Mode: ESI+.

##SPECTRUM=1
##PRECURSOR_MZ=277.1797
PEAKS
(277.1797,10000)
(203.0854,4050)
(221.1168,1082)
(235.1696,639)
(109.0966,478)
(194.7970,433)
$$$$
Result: Tentative composition C17H25O3+. This scan alone may not settle the call. Elutes at 0.4 min. Energy setting: 21.

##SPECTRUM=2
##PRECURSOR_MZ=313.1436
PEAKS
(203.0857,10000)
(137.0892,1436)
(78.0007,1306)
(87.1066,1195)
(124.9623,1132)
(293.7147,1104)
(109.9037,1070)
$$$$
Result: Tentative composition C19H21O4+. Estimated probability 0.51. Elutes at 0.4 min. Energy setting: 21.
Peak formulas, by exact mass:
- 203.0857 = C16H11+

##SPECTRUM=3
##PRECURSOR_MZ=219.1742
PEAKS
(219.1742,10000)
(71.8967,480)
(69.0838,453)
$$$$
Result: Composition C15H23O+; not identified further. This scan alone may not settle the call. Elutes at 0.4 min. Energy setting: 21.

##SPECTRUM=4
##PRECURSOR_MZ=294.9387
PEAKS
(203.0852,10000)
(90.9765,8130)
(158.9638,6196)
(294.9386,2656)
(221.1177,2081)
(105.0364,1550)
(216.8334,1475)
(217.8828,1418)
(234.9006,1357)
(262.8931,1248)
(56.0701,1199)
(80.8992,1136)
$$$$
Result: Reads as salt cluster ion (C4O4F6Na3+). Estimated probability 0.96. Elutes at 0.4 min. Energy setting: 21.

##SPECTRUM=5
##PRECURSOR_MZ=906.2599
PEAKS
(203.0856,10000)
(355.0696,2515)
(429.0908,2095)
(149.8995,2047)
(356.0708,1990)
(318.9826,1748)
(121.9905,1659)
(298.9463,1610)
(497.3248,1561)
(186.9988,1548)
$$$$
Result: Likely siloxane background ion. This scan alone may not settle the call. Estimated probability 0.93. Elutes at 0.4 min. Energy setting: 21.

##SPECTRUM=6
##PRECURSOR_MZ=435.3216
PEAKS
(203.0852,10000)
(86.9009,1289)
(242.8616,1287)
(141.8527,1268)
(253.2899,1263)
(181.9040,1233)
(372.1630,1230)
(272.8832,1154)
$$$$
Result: Ranked ion formulas (unconfirmed): C25H43N2O4+ (29% of fragment height). Elutes at 0.4 min. Energy setting: 21.

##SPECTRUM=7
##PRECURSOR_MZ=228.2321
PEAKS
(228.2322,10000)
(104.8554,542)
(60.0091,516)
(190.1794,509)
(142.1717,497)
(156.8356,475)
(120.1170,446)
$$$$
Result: Tentative composition C14H30NO+. This scan alone may not settle the call. Elutes at 0.4 min. Energy setting: 21.

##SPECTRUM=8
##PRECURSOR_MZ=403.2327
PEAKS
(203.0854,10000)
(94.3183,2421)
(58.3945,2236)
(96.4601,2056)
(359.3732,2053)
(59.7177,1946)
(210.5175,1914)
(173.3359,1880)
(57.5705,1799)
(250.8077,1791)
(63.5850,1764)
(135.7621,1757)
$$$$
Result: Tentative composition C20H35O8+. Some main peaks are unassigned, so the spectrum may be mixed. Elutes at 0.4 min. Energy setting: 21.

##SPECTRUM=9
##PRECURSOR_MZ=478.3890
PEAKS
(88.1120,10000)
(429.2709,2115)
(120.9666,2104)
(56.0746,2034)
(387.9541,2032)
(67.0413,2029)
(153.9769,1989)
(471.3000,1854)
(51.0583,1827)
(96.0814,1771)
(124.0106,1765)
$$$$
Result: Tentative composition C29H52NO4+. Some main peaks are unassigned, so the spectrum may be mixed. Elutes at 0.5 min. Energy setting: 21.

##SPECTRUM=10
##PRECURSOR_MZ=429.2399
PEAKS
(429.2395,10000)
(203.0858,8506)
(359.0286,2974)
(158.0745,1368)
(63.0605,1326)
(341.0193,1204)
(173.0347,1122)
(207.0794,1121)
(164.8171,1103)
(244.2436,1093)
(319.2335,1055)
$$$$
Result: Likely siloxane background ion. This scan alone may not settle the call. Estimated probability 0.93. Elutes at 0.5 min. Energy setting: 21.

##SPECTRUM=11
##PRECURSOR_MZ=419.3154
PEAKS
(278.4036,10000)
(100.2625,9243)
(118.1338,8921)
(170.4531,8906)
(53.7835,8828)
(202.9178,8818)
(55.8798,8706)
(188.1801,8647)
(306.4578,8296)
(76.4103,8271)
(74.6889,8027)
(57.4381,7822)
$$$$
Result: Tentative composition C26H43O4+. This scan alone may not settle the call. Some main peaks are unassigned, so the spectrum may be mixed. Elutes at 0.5 min. Energy setting: 21.

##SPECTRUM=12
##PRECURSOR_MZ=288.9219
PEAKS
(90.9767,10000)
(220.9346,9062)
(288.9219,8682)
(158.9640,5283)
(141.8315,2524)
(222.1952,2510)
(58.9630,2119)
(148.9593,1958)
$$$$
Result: Likely inorganic or metal-containing ion. This scan alone may not settle the call. Estimated probability 0.78. Elutes at 0.5 min. Energy setting: 21.

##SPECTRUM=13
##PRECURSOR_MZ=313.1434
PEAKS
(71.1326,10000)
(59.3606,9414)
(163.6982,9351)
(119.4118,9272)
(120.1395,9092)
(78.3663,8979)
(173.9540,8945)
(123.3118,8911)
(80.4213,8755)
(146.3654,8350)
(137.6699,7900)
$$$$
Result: Tentative composition C19H21O4+. This scan alone may not settle the call. Some main peaks are unassigned, so the spectrum may be mixed. Elutes at 0.5 min. Energy setting: 21.

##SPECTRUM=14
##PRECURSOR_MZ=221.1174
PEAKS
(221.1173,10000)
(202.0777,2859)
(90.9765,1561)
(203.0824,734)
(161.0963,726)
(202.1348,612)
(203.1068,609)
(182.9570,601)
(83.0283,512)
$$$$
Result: Tentative composition C13H17O3+. May be an in-source fragment. Elutes at 0.5 min. Energy setting: 21.

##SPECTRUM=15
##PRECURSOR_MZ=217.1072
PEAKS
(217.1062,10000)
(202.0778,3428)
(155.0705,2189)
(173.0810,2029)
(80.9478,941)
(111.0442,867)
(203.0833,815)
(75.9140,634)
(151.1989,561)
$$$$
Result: Tentative composition C10H17O5+. This spectrum alone may not be enough to confirm it. Elutes at 0.5 min. Energy setting: 21.

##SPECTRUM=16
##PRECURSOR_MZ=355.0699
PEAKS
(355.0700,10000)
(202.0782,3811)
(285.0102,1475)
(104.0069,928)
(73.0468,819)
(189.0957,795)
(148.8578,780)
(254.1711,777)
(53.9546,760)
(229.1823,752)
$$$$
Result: Likely siloxane background ion. This scan alone may not settle the call. Estimated probability 0.93. Elutes at 0.5 min. Energy setting: 21.

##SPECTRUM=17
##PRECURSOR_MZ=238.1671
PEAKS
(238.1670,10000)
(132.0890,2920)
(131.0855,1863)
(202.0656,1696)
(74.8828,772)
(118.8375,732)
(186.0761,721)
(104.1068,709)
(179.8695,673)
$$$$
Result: No annotation. Elutes at 0.6 min. Energy setting: 21.

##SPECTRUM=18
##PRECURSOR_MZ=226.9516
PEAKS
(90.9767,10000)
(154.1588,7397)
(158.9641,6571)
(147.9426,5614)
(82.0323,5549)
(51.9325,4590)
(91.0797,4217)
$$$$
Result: Likely inorganic or metal-containing ion. This scan alone may not settle the call. Estimated probability 0.78. The spectrum may be mixed. Elutes at 0.6 min. Energy setting: 21.

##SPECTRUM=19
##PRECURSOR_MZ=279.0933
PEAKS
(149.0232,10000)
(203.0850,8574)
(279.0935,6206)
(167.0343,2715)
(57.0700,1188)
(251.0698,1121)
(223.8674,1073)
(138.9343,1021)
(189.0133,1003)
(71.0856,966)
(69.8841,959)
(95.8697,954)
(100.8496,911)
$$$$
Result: Not annotated. The spectrum may be mixed. Elutes at 0.6 min. Energy setting: 21.

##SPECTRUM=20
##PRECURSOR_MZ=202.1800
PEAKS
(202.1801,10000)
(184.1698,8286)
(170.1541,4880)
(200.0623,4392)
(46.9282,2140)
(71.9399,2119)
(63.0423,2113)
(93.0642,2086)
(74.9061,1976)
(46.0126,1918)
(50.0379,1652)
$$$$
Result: Likely formula C11H23NO2 ([M+H]+, ion C11H24NO2+). Elutes at 0.6 min. Energy setting: 21.

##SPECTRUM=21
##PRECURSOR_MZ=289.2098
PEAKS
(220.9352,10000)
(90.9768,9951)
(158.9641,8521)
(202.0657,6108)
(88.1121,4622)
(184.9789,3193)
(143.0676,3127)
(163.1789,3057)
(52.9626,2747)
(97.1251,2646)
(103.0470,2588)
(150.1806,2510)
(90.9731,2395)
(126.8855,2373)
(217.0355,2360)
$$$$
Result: Likely inorganic or metal-containing ion. This scan alone may not settle the call. Estimated probability 0.78. The spectrum may be mixed. Elutes at 0.6 min. Energy setting: 21.

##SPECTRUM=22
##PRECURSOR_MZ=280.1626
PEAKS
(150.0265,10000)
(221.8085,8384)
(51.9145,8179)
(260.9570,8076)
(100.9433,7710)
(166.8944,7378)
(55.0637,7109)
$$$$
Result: Tentative composition C16H23O4+. The selected precursor is its M+1 isotope peak. Elutes at 0.6 min. Energy setting: 21.

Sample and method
Organism or sample type: Homo sapiens; human cytomegalovirus
Instrument: Thermo Orbitrap Exploris 240
Sample metadata: strain: primary human foreskin fibroblasts (HFF); treatment: HCMV infection with vehicle (water); time: 72 hours post infection; material: cultured primary fibroblast cells; method: positive mode, reversed phase C18; dna synthesis inhibtor: H20 Time
Dataset: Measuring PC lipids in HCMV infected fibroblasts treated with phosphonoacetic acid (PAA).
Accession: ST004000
